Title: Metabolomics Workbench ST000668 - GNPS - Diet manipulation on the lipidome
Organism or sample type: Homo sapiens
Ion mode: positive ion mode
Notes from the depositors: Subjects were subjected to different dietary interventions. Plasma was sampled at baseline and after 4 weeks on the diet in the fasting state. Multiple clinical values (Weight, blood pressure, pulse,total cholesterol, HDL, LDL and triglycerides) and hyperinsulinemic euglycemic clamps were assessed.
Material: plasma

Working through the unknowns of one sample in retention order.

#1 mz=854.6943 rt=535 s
854.696 100 precursor
760.580 52
708.695 46
672.625 67 C44H82NO3+ loss of C6H15O4P
632.633 9 C42H82NO2+
184.072 32 C5H15NO4P+
Call: Best ion formula, uncertain: C50H97NO7P+. This scan alone may not settle the call.

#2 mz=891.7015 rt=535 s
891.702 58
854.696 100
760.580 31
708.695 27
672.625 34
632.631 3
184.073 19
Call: Best ion formula, uncertain: C55H96NaO7+. This ion alone may not settle the call.

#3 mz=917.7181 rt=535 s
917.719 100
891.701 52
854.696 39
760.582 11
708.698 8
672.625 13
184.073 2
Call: Best ion formula, uncertain: C57H98NaO7+.

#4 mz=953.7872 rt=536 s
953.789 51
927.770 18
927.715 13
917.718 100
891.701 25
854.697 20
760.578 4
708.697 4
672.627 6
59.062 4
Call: Best ion formula, uncertain: C59H105N2O7+. This ion alone may not settle the call. Much of the strong signal is not assigned to this ion.

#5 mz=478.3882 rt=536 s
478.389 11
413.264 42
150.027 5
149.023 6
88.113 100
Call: Best ion formula, uncertain: C29H52NO4+. This scan alone may not settle the call.

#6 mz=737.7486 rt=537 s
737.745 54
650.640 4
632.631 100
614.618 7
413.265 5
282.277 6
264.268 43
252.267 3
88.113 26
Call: Tentative formulas, best first: C47H97N2O3+ 0.15.

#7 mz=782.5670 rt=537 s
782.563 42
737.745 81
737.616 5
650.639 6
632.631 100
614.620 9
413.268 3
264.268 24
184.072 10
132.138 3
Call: Best ion formula, uncertain: C44H81NO8P+. This scan alone may not settle the call. Much of the strong signal is not assigned to this ion.

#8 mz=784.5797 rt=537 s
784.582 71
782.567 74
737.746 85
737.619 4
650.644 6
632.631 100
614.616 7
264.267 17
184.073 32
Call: Best ion formula, uncertain: C44H83NO8P+. This scan alone may not settle the call.

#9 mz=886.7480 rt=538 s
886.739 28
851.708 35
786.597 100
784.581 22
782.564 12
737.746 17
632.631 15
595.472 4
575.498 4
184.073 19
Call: Best ion formula, uncertain: C55H100NO7+. This scan alone may not settle the call. Much of the strong signal is not assigned to this ion.

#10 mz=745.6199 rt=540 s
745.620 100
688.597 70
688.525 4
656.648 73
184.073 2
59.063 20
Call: Best ion formula, uncertain: C42H86N2O6P+.

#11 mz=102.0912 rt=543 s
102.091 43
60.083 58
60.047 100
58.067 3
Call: Best ion formula, uncertain: C5H12NO+.

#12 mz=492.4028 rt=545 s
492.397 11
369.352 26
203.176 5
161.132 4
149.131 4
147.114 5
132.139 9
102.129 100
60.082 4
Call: Best ion formula, uncertain: C30H54NO4+. This scan alone may not settle the call.

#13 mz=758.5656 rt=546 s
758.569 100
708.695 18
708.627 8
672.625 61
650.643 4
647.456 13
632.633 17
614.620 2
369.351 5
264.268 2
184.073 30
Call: Best ion formula, uncertain: C42H81NO8P+.

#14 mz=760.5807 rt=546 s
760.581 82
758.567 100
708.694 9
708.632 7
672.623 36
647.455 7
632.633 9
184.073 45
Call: Best ion formula, uncertain: C42H83NO8P+.

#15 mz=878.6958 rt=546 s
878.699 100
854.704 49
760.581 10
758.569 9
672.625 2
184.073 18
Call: Best ion formula, uncertain: C52H97NO7P+. This scan alone may not settle the call.

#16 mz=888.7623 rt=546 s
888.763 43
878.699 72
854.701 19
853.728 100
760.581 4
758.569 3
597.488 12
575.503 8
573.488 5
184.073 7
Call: Ion formula C55H102NO7+; adduct and structure open. This scan alone may not settle the call.

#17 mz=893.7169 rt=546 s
893.718 100 precursor
888.761 13
878.698 13 C56H94O7+•
854.704 3
853.727 42
835.717 2 C55H95O5+ loss of C2H2O2
597.485 8 C39H65O4+
575.501 6 C37H67O4+
573.486 3 C37H65O4+
Call: Best ion formula, uncertain: C57H97O7+. This ion alone may not settle the call.

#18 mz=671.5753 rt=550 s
671.573 56 precursor
647.458 3
646.644 31
646.557 10
370.355 17
369.350 100 C27H45+
367.333 6 C27H43+
303.231 9 C20H31O2+
278.285 3
264.268 14
161.132 6 C12H17+
149.131 5 C11H17+
147.117 5 C11H15+
135.117 5 C10H15+
Call: Probably CE 20:5, C47H74O2, as [M+H]+.

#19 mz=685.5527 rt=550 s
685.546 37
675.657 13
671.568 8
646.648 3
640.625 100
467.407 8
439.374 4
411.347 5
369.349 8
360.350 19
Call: Best ion formula, uncertain: C45H74NaO3+. This scan alone may not settle the call. Much of the strong signal is not assigned to this ion.

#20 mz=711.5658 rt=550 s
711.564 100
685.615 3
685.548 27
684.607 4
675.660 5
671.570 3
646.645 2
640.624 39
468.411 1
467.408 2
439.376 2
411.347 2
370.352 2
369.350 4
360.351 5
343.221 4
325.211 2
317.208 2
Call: Best ion formula, uncertain: C47H76NaO3+.

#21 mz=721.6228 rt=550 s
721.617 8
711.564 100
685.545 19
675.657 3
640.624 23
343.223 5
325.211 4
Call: Best ion formula, uncertain: C47H81N2O3+. This ion alone may not settle the call. Much of the strong signal is not assigned to this ion.

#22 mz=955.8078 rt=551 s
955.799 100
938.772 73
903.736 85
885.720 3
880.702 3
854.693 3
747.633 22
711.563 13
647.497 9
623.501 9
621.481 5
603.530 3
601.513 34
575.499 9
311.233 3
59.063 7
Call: Best ion formula, uncertain: C59H107N2O7+. This ion alone may not settle the call.

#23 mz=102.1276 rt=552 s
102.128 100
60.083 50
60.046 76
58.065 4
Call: Best ion formula, uncertain: C6H16N+. Much of the strong signal is not assigned to this ion.

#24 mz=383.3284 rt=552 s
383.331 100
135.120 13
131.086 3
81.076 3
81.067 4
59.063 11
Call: Best ion formula, uncertain: C27H43O+. This scan alone may not settle the call.

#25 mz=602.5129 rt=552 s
383.329 100 C27H43O+
383.307 12
171.125 31
157.098 10
135.119 5
88.113 48
Call: Best ion formula, uncertain: C38H68NO4+.
